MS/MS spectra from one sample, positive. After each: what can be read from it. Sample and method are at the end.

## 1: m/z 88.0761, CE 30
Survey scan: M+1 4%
(88.0763; 100) precursor
(70.0657; 26) C4H8N+ (loss of H2O)
(72.9988; 3)
(69.0706; 1)
(56.0504; 1) C3H6N+ (loss of CH4O)
ID: The ion is C4H10NO+. It comes off at 7.8 min.
Structure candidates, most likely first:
- Diethanolamine, OCCNCCO as [M+H-H2O]+ 28%
- 1,2-dimethylaziridin-2-ol, CN1CC1(C)O as [M+H]+ 5%
- 2-(1-Aziridinyl)ethanol, OCCN1CC1 as [M+H]+ 4%
- not listed 63%

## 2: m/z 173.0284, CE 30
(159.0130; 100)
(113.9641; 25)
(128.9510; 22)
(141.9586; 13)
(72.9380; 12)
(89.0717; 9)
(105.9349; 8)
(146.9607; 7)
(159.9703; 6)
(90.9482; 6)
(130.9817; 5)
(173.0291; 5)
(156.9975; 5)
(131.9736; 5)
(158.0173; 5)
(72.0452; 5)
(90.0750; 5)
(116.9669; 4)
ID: Reads as inorganic or metal-containing ion. It comes off at 7.7 min.

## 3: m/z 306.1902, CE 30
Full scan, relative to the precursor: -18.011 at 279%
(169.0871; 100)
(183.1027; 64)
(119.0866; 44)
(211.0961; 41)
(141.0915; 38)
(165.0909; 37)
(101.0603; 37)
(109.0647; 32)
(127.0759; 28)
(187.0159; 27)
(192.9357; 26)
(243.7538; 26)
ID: Ion formula probably C14H28NO6+. This scan alone may not settle the call. It comes off at 7.9 min.

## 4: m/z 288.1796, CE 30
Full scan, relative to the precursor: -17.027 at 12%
(119.0854; 100) C9H11+
(113.0601; 54) C6H9O2+
(135.0803; 34) C9H11O+
(169.1221; 27) C10H17O2+
(107.0492; 19) C7H7O+
(103.0392; 10) C4H7O3+
(235.1352; 9)
(123.0804; 9) C8H11O+
(95.0503; 8) C6H7O+
(253.1450; 8) C14H21O4+ (loss of H2O + NH3)
(165.0909; 6)
(57.0709; 6) C4H9+
(125.0595; 6) C7H9O2+
(111.1166; 6) C8H15+
(115.0753; 6) C6H11O2+
(69.0707; 6) C5H9+
(177.0664; 6)
(101.0603; 6) C5H9O2+
ID: C14H26NO5+; most likely C14H22O5 as [M+NH4]+. No structure assigned. It comes off at 7.8 min.

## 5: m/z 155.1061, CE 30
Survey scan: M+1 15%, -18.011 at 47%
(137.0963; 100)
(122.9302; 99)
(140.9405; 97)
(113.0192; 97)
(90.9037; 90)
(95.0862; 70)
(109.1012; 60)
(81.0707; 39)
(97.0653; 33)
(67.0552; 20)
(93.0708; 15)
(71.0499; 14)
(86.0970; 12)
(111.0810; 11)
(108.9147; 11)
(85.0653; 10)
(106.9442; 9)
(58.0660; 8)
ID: Neutral losses: H2O to 137.0963, CH2O2 to 109.1012, C2H4O2 to 95.0862. Fragments with one fitting formula: 137.0963 C9H13O+, 111.0810 C7H11O+, 109.1012 C8H13+, 97.0653 C6H9O+, 95.0862 C7H11+, 86.0970 C5H12N+, 85.0653 C5H9O+, 81.0707 C6H9+, 71.0499 C4H7O+. Formula: undetermined. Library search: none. It comes off at 7.8 min.

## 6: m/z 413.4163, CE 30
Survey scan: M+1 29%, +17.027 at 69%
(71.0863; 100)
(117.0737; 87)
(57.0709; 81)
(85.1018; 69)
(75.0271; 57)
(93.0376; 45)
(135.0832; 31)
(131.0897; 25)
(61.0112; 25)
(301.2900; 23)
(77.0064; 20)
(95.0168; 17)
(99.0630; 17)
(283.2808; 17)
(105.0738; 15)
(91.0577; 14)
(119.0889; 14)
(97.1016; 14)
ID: Fragments with one fitting formula: 97.1016 C7H13+, 85.1018 C6H13+, 71.0863 C5H11+. Formula: undetermined. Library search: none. It comes off at 7.8 min.

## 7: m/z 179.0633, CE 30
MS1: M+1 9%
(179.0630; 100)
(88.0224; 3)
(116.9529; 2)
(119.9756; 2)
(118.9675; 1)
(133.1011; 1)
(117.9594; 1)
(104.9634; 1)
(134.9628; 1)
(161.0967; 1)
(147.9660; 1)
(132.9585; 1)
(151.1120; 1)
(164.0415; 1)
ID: Reads as inorganic or metal-containing ion. This scan alone may not settle the call. It comes off at 7.7 min.

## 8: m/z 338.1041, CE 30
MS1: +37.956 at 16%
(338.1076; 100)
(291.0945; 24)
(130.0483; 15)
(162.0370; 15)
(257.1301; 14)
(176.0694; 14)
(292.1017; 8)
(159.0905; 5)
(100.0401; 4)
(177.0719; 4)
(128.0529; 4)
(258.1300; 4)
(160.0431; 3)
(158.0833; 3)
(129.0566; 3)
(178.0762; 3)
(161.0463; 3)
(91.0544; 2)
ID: Neutral losses: CH2O2 to 292.1017. Fragments with one fitting formula: 100.0401 C4H6NO2+, 91.0544 C7H7+. Formula: undetermined. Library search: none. It comes off at 7.8 min.

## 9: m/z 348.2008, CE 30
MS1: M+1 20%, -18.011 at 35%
(169.0869; 100) C9H13O3+
(136.0623; 18)
(109.0657; 14) C7H9O+
(71.0863; 9) C5H11+
(57.0709; 8) C4H9+
(85.1018; 7) C6H13+
(170.0883; 6)
(101.0603; 6) C5H9O2+
(267.1593; 5) C15H23O4+ (loss of CH7NO3)
ID: Ion formula probably C16H30NO7+. It comes off at 7.8 min.

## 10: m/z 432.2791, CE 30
(89.0605; 100) C4H9O2+
(133.0865; 64) C6H13O3+
(177.1111; 13)
(87.0443; 4) C4H7O2+
(71.0863; 4) C5H11+
ID: Likely Nonaethylene glycol, OCCOCCOCCOCCOCCOCCOCCOCCOCCO (C18H38O10, [M+NH4]+). Class: Organooxygen compounds. It comes off at 7.9 min.
Structure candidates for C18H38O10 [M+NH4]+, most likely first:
- Nonaethylene glycol, OCCOCCOCCOCCOCCOCCOCCOCCOCCO 87%
- not listed 13%

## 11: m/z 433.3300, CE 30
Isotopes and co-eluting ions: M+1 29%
(89.0604; 100)
(71.0863; 78) C5H11+
(133.0863; 61)
(149.0231; 59) C8H5O3+
(85.1018; 47) C6H13+
(57.0709; 43) C4H9+
(90.0635; 14)
(134.0893; 14)
(177.1133; 8)
(87.0443; 5) C4H7O2+
(72.0899; 5)
ID: C27H45O4+; most likely C27H44O4 as [M+H]+. No structure assigned. This scan alone may not settle the call. It comes off at 7.8 min.

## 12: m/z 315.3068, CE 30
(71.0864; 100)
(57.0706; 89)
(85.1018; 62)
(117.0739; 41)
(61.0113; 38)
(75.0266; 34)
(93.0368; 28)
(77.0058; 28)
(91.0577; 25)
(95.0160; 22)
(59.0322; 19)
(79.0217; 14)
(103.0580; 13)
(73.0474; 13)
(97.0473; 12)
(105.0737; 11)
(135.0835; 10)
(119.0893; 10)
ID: Fragments with one fitting formula: 85.1018 C6H13+, 57.0706 C4H9+. Formula: undetermined. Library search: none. It comes off at 7.9 min.

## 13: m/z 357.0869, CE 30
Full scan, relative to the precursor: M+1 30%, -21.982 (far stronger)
(71.0863; 100) C5H11+
(57.0709; 76) C4H9+
(117.0737; 63) C6H13S+
(85.1017; 54) C6H13+
(75.0271; 53) C3H7S+
(93.0373; 40) C3H9OS+
(61.0113; 29) C2H5S+
(77.0064; 25) C2H5OS+
(95.0168; 21) C2H7O2S+
(91.0576; 21) C4H11S+
(135.0831; 21)
(181.0729; 19)
(239.0792; 17) C12H12N2NaO2+
(59.0322; 17)
(131.0896; 17)
(357.0854; 13) precursor
(88.0763; 13) C4H10NO+
(97.1017; 13) C7H13+
ID: Tentatively Penicillin G, CC1(C)SC2C(NC(=O)Cc3ccccc3)C(=O)N2C1C(=O)O or a related isomer (C16H18N2O4S, [M+Na]+). Class: Carboxylic acids and derivatives. This scan alone may not settle the call. It comes off at 7.9 min.
Structure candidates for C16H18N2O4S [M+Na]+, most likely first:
- Penicillin G, CC1(C)SC2C(NC(=O)Cc3ccccc3)C(=O)N2C1C(=O)O 63%
- benzylpenillic acid, CC1(C)SC2C(C(=O)O)N=C(Cc3ccccc3)N2C1C(=O)O 7%
- CC1(C)SC(C2N=C(Cc3ccccc3)OC2=O)NC1C(=O)O 5%
- Cc1ccc(C(=O)NC2C(=O)N3C2SC(C)(C)C3C(=O)O)cc1 5%
- COC1(N=Cc2ccccc2)C(=O)N2C(C(=O)O)C(C)(C)SC21 5%
- not listed 15%

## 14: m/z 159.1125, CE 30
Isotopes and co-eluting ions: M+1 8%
(72.0452; 100) C3H6NO+ (loss of C4H9NO)
(114.0554; 48) C5H8NO2+ (loss of C2H7N)
(159.1120; 27) precursor
ID: Tentatively N,N-dimethylmorpholine-4-carboxamide, CN(C)C(=O)N1CCOCC1 or a related isomer (C7H14N2O2, [M+H]+). It comes off at 7.8 min.
Structure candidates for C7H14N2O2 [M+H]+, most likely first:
- N,N-dimethylmorpholine-4-carboxamide, CN(C)C(=O)N1CCOCC1 40%
- not listed 60%

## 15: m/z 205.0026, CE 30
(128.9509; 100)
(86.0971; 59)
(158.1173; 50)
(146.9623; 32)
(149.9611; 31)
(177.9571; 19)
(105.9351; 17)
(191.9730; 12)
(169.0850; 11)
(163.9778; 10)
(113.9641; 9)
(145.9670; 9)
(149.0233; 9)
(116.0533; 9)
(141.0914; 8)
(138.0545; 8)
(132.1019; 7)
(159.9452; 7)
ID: Probably not a sample metabolite as such: iron adduct ion, FeC5H11NO4+. It comes off at 7.8 min.

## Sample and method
Organism: Homo sapiens
Mass spectrometer: Agilent 6545 QTOF
Sample metadata: genotype: control (empty vector); strain: MDA-MB-231; material: breast cancer cells; extract: 80% methanol; chromatography: Reversed phase; Agilent InfityLab Poroshell 120 SB-C18 (100 x 2.1mm, 2.7um)
Project: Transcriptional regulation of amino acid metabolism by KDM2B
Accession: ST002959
